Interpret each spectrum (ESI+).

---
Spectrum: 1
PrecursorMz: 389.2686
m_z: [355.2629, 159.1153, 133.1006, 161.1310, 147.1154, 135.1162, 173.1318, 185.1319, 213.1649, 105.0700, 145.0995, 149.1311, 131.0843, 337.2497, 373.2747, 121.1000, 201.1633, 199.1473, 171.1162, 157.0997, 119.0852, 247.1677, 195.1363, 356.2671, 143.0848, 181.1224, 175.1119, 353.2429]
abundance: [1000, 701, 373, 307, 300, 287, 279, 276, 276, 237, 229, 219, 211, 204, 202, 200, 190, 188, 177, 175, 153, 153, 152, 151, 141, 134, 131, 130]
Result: Composition C24H37O4+; not identified further. Likely class: Steroids and steroid derivatives. Eluted at 5.0 min.
Peak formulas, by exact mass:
105.0700 C8H9+
119.0852 C9H11+
121.1000 C9H13+
131.0843 C10H11+
133.1006 C10H13+
135.1162 C10H15+
143.0848 C11H11+
145.0995 C11H13+
147.1154 C11H15+
149.1311 C11H17+
157.0997 C12H13+
159.1153 C12H15+
161.1310 C12H17+
171.1162 C13H15+
173.1318 C13H17+
181.1224 C11H17O2+
185.1319 C14H17+
195.1363 C12H19O2+
199.1473 C15H19+
201.1633 C15H21+
247.1677 C16H23O2+

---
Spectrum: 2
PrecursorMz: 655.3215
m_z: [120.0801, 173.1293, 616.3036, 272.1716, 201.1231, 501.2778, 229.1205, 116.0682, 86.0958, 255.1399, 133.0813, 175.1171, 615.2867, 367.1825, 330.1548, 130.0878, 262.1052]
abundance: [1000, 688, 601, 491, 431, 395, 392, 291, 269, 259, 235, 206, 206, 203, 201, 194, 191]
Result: Fragments with one fitting formula: 120.0801 C8H10N+, 86.0958 C5H12N+. Eluted at 3.5 min.

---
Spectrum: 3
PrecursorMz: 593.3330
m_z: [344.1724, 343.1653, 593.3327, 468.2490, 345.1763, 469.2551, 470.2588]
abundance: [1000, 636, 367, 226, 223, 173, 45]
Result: Likely formula C33H44N4O6 ([M+H]+, ion C33H45N4O6+). Likely class: Tetrapyrroles and derivatives. Eluted at 4.1 min.
Chance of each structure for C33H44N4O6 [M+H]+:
CCC1=C(C)C(Cc2[nH]c(C=C3N=C(CC4NC(=O)C(C)C4CC)C(C)=C3CCC(=O)O)c(CCC(=O)O)c2C)NC1=O (in silico), p=0.16
none of these, p=0.84
Peak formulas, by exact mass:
343.1653 C19H23N2O4+
344.1724 C22H22N3O+
469.2551 C28H37O6+
593.3327 precursor

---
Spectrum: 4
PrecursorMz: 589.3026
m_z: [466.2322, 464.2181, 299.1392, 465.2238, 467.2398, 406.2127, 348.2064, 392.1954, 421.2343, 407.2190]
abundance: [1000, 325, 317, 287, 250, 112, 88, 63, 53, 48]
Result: Likely formula C33H40N4O6 ([M+H]+, ion C33H41N4O6+). Likely class: Tetrapyrroles and derivatives. Eluted at 4.7 min.
Chance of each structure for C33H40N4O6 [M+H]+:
CC=C1C(=CC2=NC(=Cc3[nH]c(CC4NC(=O)C(CC)=C4C)c(C)c3CCC(=O)O)C(CCC(=O)O)=C2C)NC(=O)C1C (in silico), p=0.13
none of these, p=0.87
Peak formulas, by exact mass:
299.1392 C17H19N2O3+
348.2064 C22H26N3O+
392.1954 C23H26N3O3+
465.2238 C28H33O6+
466.2322 C26H32N3O5+

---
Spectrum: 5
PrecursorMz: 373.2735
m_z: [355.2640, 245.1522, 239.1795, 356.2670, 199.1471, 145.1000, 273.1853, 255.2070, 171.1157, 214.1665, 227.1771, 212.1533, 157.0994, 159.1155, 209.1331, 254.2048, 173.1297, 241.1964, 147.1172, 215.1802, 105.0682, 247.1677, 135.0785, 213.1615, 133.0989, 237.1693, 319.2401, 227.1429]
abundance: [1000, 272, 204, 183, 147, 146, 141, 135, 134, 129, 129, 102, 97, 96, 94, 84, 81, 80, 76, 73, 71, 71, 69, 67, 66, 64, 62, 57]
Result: Likely formula C24H36O3 ([M+H]+, ion C24H37O3+). Eluted at 5.2 min.

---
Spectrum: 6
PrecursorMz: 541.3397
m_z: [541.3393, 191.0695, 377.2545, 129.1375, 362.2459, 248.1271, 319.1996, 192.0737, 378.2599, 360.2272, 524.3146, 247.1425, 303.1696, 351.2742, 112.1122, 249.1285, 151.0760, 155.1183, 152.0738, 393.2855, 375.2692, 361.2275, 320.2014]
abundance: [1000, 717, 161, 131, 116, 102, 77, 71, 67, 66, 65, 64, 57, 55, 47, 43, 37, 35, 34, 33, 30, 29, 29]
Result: Likely formula C30H44N4O5 ([M+H]+, ion C30H45N4O5+). Eluted at 2.9 min.
Peak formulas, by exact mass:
112.1122 C7H14N+
129.1375 C7H17N2+
191.0695 C11H11O3+
247.1425 C14H19N2O2+
248.1271 C14H18NO3+
303.1696 C17H23N2O3+
319.1996 C18H27N2O3+
351.2742 C19H35N4O2+
360.2272 C20H30N3O3+
361.2275 C24H29N2O+
362.2459 C25H32NO+
541.3393 precursor

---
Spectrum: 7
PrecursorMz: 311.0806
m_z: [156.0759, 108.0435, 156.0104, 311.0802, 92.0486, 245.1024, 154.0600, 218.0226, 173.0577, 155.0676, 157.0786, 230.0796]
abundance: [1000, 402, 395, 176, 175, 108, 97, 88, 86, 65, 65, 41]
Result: [M+H]+ of C12H14N4O4S, probably Sulfadimethoxine, COc1cc(NS(=O)(=O)c2ccc(N)cc2)nc(OC)n1. Likely class: Benzene and substituted derivatives. Eluted at 3.9 min.
Chance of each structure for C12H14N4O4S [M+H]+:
Sulfadimethoxine, COc1cc(NS(=O)(=O)c2ccc(N)cc2)nc(OC)n1, p=0.79
sulphamoprine, COc1cc(OC)nc(NS(=O)(=O)c2ccc(N)cc2)n1, p=0.09
Sulfadoxine, COc1ncnc(NS(=O)(=O)c2ccc(N)cc2)c1OC, p=0.05
none of these, p=0.07
Peak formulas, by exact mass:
92.0486 C6H6N+ (piece *c1ccc(N)cc1)
108.0435 C6H6NO+
154.0600 C6H8N3O2+ (piece *Nc1cc(OC)nc(OC)n1)
156.0104 C6H6NO2S+ (piece *S(=O)(=O)c1ccc(N)cc1)
156.0759 C6H10N3O2+ (piece *Nc1cc(OC)nc(OC)n1)
218.0226 C6H8N3O4S+ (piece *S(=O)(=O)Nc1cc(OC)nc(OC)n1)
245.1024 C12H13N4O2+
311.0802 precursor

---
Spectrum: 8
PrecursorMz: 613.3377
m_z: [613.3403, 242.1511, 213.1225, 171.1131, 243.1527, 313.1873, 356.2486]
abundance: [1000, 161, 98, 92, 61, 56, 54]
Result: Tentative composition C26H54NaO14+. This ion alone may not settle the call. Eluted at 3.4 min.

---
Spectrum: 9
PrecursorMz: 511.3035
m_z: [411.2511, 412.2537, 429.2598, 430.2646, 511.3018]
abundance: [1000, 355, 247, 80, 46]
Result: Likely formula C29H44O6 ([M+Na]+, ion C29H44NaO6+). This ion alone may not settle the call. Eluted at 4.5 min.
Peak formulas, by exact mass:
411.2511 C26H35O4+
511.3018 precursor

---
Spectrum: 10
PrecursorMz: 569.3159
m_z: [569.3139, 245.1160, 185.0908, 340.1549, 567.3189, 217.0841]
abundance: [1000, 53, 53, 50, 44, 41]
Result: Tentative composition C24H50NaO13+. This ion alone may not settle the call. Eluted at 3.3 min.

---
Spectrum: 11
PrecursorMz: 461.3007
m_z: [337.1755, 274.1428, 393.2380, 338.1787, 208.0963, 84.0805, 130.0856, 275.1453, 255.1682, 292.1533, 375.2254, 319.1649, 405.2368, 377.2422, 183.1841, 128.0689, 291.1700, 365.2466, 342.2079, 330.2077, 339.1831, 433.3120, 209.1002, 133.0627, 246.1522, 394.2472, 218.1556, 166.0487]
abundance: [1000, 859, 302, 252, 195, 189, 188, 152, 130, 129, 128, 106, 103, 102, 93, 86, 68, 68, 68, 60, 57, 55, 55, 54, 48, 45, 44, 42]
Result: Likely formula C26H40N2O5 ([M+H]+, ion C26H41N2O5+). Eluted at 5.0 min.
Peak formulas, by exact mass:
84.0805 C5H10N+
130.0856 C6H12NO2+
166.0487 C8H8NO3+
183.1841 C11H23N2+
208.0963 C11H14NO3+
255.1682 C13H23N2O3+
274.1428 C16H20NO3+
291.1700 C16H23N2O3+
292.1533 C16H22NO4+
319.1649 C17H23N2O4+
337.1755 C17H25N2O5+
365.2466 C25H33O2+
375.2254 C21H31N2O4+
377.2422 C21H33N2O4+
393.2380 C21H33N2O5+
405.2368 C22H33N2O5+

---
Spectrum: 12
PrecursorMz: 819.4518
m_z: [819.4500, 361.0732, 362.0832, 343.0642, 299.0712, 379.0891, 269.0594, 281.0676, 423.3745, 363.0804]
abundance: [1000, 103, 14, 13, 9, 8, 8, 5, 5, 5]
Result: [M+Na]+ of C42H68O14; a weak lead is Soyasaponin III, CC1(C)CC(O)C2(C)CCC3(C)C(=CCC4C5(C)CCC(OC6OC(C(=O)O)C(O)C(O)C6OC6OC(CO)C(O)C(O)C6O)C(C)(CO)C5CCC43C)C2C1 or something close to it. Likely class: Prenol lipids. Eluted at 5.4 min.
Chance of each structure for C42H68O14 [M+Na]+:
Soyasaponin III, CC1(C)CC(O)C2(C)CCC3(C)C(=CCC4C5(C)CCC(OC6OC(C(=O)O)C(O)C(O)C6OC6OC(CO)C(O)C(O)C6O)C(C)(CO)C5CCC43C)C2C1, p=0.57
CC1(C)CC2C3=CCC4C5(C)CCC(OC6OC(C(=O)O)C(O)C(O)C6OC6OC(CO)C(O)C(O)C6O)C(C)(CO)C5CCC4(C)C3(C)CCC2(C)CC1O, p=0.06
CC1(C)CCC2(CO)C(O)CC3(C)C(=CCC4C5(C)CCC(OC6OC(C(=O)O)C(O)C(O)C6OC6OC(CO)C(O)C(O)C6O)C(C)(C)C5CCC43C)C2C1, p=0.06
none of these, p=0.31
Peak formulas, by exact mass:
299.0712 C11H16NaO8+
343.0642 C14H15O10+
362.0832 C14H18O11+•
819.4500 precursor

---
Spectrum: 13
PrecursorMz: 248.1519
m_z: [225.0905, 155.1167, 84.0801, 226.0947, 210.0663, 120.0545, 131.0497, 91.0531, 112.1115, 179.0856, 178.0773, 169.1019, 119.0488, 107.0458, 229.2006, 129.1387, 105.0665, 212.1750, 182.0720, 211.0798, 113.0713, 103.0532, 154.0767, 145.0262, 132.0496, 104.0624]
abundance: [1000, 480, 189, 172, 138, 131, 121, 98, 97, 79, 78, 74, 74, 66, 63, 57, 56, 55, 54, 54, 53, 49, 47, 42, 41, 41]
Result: Fragments with one fitting formula: 129.1387 C7H17N2+, 113.0713 C5H9N2O+, 112.1115 C7H14N+, 84.0801 C5H10N+. Eluted at 2.8 min.

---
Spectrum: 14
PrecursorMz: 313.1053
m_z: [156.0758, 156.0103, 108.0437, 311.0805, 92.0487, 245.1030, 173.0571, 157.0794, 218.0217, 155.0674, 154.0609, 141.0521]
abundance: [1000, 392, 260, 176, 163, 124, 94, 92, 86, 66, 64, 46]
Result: Fragments with one fitting formula: 156.0758 C6H10N3O2+, 92.0487 C6H6N+. Eluted at 3.9 min.

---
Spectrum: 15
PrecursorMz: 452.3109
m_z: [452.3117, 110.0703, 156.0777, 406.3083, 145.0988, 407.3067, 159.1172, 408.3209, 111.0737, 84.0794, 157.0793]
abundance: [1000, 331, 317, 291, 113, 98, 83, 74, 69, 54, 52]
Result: Tentative composition C24H42N3O5+. The call may need more than this one scan. Eluted at 4.3 min.
Chance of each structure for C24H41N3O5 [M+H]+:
O=C(O)CCCCCCCCCCCCCCCCC(=O)NC(Cc1cnc[nH]1)C(=O)O (in silico), p=0.06
O=C(CCCCCCCC1OC1CCCCCCCCO)NC(Cc1cnc[nH]1)C(=O)O (in silico), p=0.04
none of these, p=0.90
Peak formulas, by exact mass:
84.0794 C5H10N+
110.0703 C5H8N3+
408.3209 C23H42N3O3+
452.3117 precursor

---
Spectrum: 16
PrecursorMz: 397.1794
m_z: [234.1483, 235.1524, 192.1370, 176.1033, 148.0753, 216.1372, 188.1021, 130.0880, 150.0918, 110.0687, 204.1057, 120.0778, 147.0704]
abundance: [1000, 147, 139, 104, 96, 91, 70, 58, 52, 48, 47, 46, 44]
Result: Tentative composition C19H29N2O5S+. Likely class: Carboxylic acids and derivatives. Eluted at 3.3 min.
Peak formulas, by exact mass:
148.0753 C9H10NO+
192.1370 C12H18NO+
216.1372 C14H18NO+
234.1483 C14H20NO2+

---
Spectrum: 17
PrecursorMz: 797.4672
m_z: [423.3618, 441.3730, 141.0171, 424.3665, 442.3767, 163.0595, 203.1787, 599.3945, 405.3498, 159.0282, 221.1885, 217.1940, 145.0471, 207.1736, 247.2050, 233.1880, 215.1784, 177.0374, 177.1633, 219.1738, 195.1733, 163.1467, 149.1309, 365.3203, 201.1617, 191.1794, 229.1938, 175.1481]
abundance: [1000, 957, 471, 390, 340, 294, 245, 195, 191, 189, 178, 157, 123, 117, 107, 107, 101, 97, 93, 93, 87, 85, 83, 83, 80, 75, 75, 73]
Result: [M+H]+ of C42H68O14; a weak lead is Soyasaponin III, CC1(C)CC(O)C2(C)CCC3(C)C(=CCC4C5(C)CCC(OC6OC(C(=O)O)C(O)C(O)C6OC6OC(CO)C(O)C(O)C6O)C(C)(CO)C5CCC43C)C2C1 or something close to it. Likely class: Prenol lipids. Eluted at 5.4 min.
Chance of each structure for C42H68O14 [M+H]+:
Soyasaponin III, CC1(C)CC(O)C2(C)CCC3(C)C(=CCC4C5(C)CCC(OC6OC(C(=O)O)C(O)C(O)C6OC6OC(CO)C(O)C(O)C6O)C(C)(CO)C5CCC43C)C2C1, p=0.69
CC1(C)CC2C3=CCC4C5(C)CCC(OC6OC(C(=O)O)C(O)C(O)C6OC6OC(CO)C(O)C(O)C6O)C(C)(CO)C5CCC4(C)C3(C)CCC2(C)CC1O, p=0.07
none of these, p=0.24
Peak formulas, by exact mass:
141.0171 C6H5O4+
149.1309 C11H17+
159.0282 C6H7O5+
163.0595 C6H11O5+
163.1467 C12H19+
175.1481 C13H19+
177.1633 C13H21+
191.1794 C14H23+
195.1733 C13H23O+
201.1617 C15H21+
203.1787 C15H23+
207.1736 C14H23O+
215.1784 C16H23+
217.1940 C16H25+
219.1738 C15H23O+
221.1885 C15H25O+
229.1938 C17H25+
233.1880 C16H25O+
247.2050 C17H27O+
365.3203 C27H41+
405.3498 C30H45+
423.3618 C30H47O+
441.3730 C30H49O2+

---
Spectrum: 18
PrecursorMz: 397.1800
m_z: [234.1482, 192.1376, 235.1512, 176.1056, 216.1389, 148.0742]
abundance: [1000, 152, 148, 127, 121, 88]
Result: Tentative composition C19H29N2O5S+. Likely class: Carboxylic acids and derivatives. Eluted at 3.6 min.
Peak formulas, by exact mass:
148.0742 C9H10NO+
176.1056 C11H14NO+
192.1376 C12H18NO+
234.1482 C14H20NO2+

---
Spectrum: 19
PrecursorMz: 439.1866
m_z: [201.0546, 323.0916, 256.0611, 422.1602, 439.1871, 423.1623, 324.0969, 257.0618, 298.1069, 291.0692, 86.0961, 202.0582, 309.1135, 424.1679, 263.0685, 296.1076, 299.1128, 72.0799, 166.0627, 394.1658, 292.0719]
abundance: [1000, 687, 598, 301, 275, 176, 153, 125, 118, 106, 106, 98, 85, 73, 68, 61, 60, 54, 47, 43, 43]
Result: Likely formula C24H26N2O6 ([M+H]+, ion C24H27N2O6+). Eluted at 3.3 min.
Peak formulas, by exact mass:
72.0799 C4H10N+
86.0961 C5H12N+
201.0546 C12H9O3+
263.0685 C17H11O3+
298.1069 C17H16NO4+
439.1871 precursor

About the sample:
Species: Mus musculus
Acquired on: maXis
Genotype: ChAT-Cre
Latitude and longitude as deposited: 34.15 N, 118.14 W
Time: post-injection day 1
Method: C18 UHPLC maXis positive
Material: fecal pellet
Extract: 50% methanol
Treatment: DREADD stimulation
Title: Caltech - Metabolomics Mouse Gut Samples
